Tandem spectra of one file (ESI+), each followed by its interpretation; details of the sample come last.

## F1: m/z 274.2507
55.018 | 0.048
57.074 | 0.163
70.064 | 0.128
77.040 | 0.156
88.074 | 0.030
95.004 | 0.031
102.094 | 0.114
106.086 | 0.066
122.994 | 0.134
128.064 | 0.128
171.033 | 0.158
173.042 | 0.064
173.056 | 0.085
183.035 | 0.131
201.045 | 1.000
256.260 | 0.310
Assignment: Small ions: 70.064 C4H8N+. Retention 32.5 min.

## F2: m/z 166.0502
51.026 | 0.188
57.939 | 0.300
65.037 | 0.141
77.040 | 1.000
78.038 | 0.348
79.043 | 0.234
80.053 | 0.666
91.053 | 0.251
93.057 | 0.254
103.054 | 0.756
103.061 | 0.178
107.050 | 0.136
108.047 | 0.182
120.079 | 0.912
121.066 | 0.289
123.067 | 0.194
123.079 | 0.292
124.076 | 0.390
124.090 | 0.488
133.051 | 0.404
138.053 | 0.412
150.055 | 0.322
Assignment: C8H8NO3+; most likely C8H7NO3 as [M+H]+. No structure assigned. Retention 33.6 min.

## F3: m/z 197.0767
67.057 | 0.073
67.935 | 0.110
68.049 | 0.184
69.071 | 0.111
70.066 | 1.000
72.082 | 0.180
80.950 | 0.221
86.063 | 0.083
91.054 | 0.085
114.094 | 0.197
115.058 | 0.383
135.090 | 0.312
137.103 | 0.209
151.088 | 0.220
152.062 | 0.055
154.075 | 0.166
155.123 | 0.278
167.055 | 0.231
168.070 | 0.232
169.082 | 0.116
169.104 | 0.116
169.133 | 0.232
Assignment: Precursor loses CO to 169.082. Small ions: 72.082 C4H10N+. Retention 33.6 min.

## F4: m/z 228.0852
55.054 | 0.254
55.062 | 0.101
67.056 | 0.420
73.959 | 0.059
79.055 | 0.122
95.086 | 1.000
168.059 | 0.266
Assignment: Small ions: 95.086 C7H11+, 79.055 C6H7+, 55.054 C4H7+. Retention 34.1 min.

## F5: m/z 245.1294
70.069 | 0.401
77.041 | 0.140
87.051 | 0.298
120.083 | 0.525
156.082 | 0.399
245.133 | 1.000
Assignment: Tentative composition C14H17N2O2+. Retention 32.6 min.

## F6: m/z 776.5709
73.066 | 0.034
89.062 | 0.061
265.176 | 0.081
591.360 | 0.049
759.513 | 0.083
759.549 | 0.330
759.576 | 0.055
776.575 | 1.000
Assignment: Precursor loses NH3 to 759.549. Small ions: 73.066 C4H9O+. Retention 32.3 min.

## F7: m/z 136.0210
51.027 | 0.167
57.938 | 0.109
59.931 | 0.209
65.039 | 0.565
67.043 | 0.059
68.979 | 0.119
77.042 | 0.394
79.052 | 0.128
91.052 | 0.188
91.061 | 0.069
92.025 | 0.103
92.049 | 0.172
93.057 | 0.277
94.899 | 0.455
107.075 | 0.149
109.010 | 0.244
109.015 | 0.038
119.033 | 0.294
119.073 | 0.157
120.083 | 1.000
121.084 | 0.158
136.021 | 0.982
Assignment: Assigned ions: 109.010 C6H5S+, 92.049 C6H6N+, 65.039 C5H5+. C7H6NS+; most likely C7H5NS as [M+H]+. No structure assigned. Some main peaks are unassigned, so the spectrum may be mixed. Retention 32.6 min.

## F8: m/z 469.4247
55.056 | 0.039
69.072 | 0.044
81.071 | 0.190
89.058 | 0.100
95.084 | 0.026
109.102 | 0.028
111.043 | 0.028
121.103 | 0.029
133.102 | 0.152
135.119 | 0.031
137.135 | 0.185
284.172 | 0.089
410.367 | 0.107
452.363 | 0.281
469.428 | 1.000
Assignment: Small ions: 133.102 C10H13+, 109.102 C8H13+, 81.071 C6H9+. Retention 32.7 min.

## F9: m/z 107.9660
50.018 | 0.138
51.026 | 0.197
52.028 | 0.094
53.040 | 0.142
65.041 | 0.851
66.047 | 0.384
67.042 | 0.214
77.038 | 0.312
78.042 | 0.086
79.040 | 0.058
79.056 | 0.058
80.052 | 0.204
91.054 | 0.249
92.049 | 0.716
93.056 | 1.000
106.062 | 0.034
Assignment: No annotation. Retention 34.3 min.

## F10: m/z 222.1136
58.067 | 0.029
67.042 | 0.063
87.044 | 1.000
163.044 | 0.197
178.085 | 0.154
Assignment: Tentative formulas, best first: C12H16NO3+ 0.15. Small ions: 87.044 C4H7O2+. Retention 32.6 min.

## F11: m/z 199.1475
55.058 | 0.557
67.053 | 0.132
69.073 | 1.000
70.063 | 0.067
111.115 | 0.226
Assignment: Tentative composition C15H19+. Some main peaks are unassigned, so the spectrum may be mixed. Retention 32.1 min.

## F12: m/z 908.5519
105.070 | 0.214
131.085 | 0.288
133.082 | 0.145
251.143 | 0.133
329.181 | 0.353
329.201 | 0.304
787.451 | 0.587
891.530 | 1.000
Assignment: Precursor loses NH3 to 891.530. Small ions: 131.085 C10H11+, 105.070 C8H9+. Retention 32.5 min.

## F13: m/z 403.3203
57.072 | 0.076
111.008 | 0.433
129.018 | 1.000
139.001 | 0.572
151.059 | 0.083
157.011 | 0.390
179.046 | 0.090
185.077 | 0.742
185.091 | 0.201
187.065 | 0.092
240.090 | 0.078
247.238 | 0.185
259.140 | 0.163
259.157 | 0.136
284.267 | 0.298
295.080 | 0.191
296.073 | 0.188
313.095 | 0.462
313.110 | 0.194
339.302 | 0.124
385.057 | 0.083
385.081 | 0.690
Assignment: Small ions: 111.008 C5H3O3+. Retention 33.5 min.

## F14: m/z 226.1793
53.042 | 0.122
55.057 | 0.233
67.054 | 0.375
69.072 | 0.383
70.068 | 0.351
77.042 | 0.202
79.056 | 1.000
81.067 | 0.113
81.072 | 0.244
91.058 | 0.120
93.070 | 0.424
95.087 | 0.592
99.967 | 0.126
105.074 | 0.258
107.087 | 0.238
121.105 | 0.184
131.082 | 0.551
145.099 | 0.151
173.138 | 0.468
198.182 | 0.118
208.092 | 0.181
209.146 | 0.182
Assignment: Tentative composition C13H24NO2+. This spectrum alone may not be enough to confirm it. Some main peaks are unassigned, so the spectrum may be mixed. Retention 34.2 min.

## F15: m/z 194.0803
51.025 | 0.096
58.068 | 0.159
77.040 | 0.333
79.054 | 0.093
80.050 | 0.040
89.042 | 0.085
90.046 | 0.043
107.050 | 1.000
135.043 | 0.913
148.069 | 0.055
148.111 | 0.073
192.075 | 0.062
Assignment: Tentative composition C10H12NO3+. This spectrum alone may not be enough to confirm it. Retention 32.4 min.

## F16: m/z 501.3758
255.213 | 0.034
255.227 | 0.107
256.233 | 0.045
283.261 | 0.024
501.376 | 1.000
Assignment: Tentative composition C26H54NaO7+. This ion alone may not settle the call. Retention 34.0 min.

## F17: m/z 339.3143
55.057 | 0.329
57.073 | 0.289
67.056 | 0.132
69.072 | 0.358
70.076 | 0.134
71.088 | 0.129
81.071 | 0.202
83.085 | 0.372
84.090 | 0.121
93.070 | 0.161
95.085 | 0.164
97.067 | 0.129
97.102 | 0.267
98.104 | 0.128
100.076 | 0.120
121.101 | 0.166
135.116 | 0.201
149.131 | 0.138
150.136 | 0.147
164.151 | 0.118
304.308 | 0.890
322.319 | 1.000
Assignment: Small ions: 121.101 C9H13+, 97.102 C7H13+, 95.085 C7H11+, 93.070 C7H9+, 83.085 C6H11+. Retention 34.6 min.

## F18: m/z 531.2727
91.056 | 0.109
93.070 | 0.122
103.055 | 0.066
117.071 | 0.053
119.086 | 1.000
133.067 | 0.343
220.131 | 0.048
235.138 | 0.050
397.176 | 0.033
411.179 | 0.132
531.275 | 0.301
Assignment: Small ions: 119.086 C9H11+, 103.055 C8H7+, 93.070 C7H9+. Retention 33.5 min.

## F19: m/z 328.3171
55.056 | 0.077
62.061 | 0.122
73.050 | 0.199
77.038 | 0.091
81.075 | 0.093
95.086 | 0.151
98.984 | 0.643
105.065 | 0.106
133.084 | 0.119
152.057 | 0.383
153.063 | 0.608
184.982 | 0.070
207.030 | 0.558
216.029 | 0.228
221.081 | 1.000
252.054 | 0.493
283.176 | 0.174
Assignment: Small ions: 105.065 C3H9N2O2+, 95.086 C7H11+, 62.061 C2H8NO+. Retention 34.6 min.

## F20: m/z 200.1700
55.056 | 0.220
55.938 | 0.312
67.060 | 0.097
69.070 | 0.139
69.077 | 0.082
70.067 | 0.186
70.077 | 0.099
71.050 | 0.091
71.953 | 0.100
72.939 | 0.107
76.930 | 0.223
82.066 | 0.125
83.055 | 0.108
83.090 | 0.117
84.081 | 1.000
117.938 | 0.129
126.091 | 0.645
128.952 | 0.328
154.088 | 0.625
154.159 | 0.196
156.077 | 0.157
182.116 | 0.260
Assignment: Not annotated. Retention 32.2 min.

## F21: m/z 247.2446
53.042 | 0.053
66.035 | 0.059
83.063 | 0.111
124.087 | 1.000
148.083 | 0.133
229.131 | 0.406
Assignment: Not annotated. Retention 34.3 min.

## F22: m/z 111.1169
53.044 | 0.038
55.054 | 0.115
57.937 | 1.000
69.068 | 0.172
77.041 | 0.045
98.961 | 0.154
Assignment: Ion formula C8H15+; adduct and structure open. May be an in-source fragment. Some main peaks are unassigned, so the spectrum may be mixed. Retention 32.2 min.

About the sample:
Source given for the study: vinegar
Acquired on: Agilent 5977B,  TripleTOF5600
Material: commercial vinegar
Study: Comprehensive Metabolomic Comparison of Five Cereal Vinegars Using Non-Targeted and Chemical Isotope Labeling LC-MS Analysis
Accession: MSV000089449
